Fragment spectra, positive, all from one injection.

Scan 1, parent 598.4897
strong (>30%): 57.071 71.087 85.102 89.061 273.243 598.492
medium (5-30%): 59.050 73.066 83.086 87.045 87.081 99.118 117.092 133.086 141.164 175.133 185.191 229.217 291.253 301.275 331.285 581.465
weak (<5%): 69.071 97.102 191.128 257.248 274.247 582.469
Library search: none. Formula: undetermined. Small ions: 89.061 C4H9O2+, 85.102 C6H13+, 71.087 C5H11+. Possible markers: 89.061 (polyethylene glycol unit). Retention 1.2 min.

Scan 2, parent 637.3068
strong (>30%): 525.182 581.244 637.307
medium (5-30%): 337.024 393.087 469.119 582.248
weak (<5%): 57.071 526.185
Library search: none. Formula: undetermined. Small ions: 57.071 C4H9+. Retention 1.1 min.

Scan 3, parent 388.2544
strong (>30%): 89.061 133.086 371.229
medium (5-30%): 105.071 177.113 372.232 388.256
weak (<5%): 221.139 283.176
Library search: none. Formula: undetermined. Small ions: 133.086 C6H13O3+, 105.071 C8H9+, 89.061 C4H9O2+. Possible markers: 133.086 (polyethylene glycol unit), 89.061 (polyethylene glycol unit). Retention 1.8 min.

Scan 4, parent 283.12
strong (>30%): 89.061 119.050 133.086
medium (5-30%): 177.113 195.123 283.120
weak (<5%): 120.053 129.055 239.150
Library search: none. Formula: undetermined. Small ions: 89.061 C4H9O2+. Possible markers: 89.061 (polyethylene glycol unit). Retention 1.5 min.

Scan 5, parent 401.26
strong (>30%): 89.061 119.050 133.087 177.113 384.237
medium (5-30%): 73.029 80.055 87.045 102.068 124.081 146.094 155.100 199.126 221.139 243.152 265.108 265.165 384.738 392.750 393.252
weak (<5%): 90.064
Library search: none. Formula: undetermined. Small ions: 133.087 C6H13O3+, 89.061 C4H9O2+, 87.045 C4H7O2+. Possible markers: 133.087 (polyethylene glycol unit), 89.061 (polyethylene glycol unit). Retention 1.4 min.

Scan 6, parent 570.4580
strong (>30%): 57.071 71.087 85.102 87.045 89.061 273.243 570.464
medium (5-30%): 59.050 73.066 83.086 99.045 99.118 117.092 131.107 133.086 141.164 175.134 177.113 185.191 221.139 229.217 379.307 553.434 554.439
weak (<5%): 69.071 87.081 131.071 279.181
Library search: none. Formula: undetermined. Small ions: 89.061 C4H9O2+, 87.045 C4H7O2+, 85.102 C6H13+. Possible markers: 89.061 (polyethylene glycol unit). Retention 1.2 min.

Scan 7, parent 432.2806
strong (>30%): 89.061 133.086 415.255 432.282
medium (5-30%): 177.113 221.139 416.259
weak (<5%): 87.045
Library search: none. Formula: undetermined. Small ions: 89.061 C4H9O2+. Possible markers: 89.061 (polyethylene glycol unit). Retention 1.5 min.

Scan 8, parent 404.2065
strong (>30%): 105.071 121.065
medium (5-30%): 69.035 119.050 129.055 147.066 267.124 387.182
weak (<5%): 106.074
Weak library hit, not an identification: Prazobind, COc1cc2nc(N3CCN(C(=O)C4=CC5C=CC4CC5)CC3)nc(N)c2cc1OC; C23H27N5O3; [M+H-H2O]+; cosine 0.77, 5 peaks. Formula: undetermined. Small ions: 121.065 C8H9O+, 105.071 C8H9+, 69.035 C4H5O+. Retention 1.5 min.

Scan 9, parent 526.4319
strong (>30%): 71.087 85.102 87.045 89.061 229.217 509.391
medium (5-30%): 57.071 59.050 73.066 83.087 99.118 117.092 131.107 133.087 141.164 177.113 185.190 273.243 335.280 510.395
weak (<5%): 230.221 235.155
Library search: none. Formula: undetermined. Small ions: 89.061 C4H9O2+, 87.045 C4H7O2+, 85.102 C6H13+. Possible markers: 89.061 (polyethylene glycol unit). Retention 1.2 min.

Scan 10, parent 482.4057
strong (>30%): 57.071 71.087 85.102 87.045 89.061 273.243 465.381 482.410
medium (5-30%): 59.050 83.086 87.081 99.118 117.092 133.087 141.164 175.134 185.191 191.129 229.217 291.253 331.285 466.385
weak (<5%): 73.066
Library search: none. Formula: undetermined. Small ions: 87.045 C4H7O2+, 85.102 C6H13+, 71.087 C5H11+. Retention 1.2 min.

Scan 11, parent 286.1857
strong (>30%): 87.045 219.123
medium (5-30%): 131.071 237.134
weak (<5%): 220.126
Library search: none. Formula: undetermined. Small ions: 87.045 C4H7O2+. Retention 1.5 min.

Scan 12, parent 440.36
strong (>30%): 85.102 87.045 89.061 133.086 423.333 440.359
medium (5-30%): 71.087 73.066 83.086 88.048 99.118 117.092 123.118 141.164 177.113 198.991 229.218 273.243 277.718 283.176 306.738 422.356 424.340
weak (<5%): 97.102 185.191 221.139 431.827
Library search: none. Formula: undetermined. Small ions: 89.061 C4H9O2+, 87.045 C4H7O2+, 85.102 C6H13+. Possible markers: 89.061 (polyethylene glycol unit). Retention 1.1 min.

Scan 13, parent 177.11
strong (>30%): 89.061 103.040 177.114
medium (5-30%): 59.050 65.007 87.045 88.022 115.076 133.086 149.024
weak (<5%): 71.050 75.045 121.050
The ion at 89.061 would be the monomer if this is a proton-bound dimer. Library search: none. Formula: undetermined. Small ions: 103.040 C4H7O3+. Retention 1.7 min.

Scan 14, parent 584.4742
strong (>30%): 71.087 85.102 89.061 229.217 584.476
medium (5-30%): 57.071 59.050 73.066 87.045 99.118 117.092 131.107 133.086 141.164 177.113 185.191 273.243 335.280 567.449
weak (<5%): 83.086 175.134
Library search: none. Formula: undetermined. Small ions: 89.061 C4H9O2+, 85.102 C6H13+, 71.087 C5H11+. Possible markers: 89.061 (polyethylene glycol unit). Retention 1.2 min.

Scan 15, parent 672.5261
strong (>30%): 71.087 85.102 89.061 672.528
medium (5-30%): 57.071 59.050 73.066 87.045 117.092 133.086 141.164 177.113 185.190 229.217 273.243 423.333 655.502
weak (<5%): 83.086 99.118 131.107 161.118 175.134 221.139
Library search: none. Formula: undetermined. Small ions: 89.061 C4H9O2+, 85.102 C6H13+, 71.087 C5H11+. Possible markers: 89.061 (polyethylene glycol unit). Retention 1.2 min.

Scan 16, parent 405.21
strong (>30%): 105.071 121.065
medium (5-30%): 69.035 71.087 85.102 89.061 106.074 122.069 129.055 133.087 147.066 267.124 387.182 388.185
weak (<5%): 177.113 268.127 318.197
Likely formula C22H26O6 ([M+NH4]+, ion C22H30NO6+). What was isolated is the M+1 isotope of that ion. Retention 1.3 min.

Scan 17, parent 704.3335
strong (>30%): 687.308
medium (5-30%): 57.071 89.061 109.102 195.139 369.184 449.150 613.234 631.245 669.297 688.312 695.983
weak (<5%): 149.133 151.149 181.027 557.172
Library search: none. Formula: undetermined. Small ions: 109.102 C8H13+, 89.061 C4H9O2+. Retention 1.1 min.

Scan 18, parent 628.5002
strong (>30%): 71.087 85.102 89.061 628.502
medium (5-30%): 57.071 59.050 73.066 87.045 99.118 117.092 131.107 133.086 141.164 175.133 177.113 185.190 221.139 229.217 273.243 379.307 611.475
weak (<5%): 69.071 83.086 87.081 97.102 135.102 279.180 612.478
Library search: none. Formula: undetermined. Small ions: 89.061 C4H9O2+, 85.102 C6H13+, 71.087 C5H11+. Possible markers: 89.061 (polyethylene glycol unit). Retention 1.2 min.

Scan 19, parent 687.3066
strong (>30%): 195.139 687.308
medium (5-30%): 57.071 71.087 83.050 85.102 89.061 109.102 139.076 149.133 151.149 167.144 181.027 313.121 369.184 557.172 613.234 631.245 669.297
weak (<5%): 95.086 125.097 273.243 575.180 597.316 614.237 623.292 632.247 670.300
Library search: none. Formula: undetermined. Small ions: 151.149 C11H19+, 149.133 C11H17+, 109.102 C8H13+. Retention 1.1 min.

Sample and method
Source: Avena barbata
MS platform: Q Exactive
Preparation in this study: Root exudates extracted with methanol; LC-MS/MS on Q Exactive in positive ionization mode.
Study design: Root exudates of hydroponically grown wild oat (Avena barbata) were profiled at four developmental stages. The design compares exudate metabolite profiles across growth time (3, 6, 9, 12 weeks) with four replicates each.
Run details: time: 3 weeks; material: root exudate; method: positive mode, MS/MS, Q Exactive; extract: methanol; setting: hydroponic culture
Title: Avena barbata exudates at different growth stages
Tags: Plant exudates, LCMS, Avena
MassIVE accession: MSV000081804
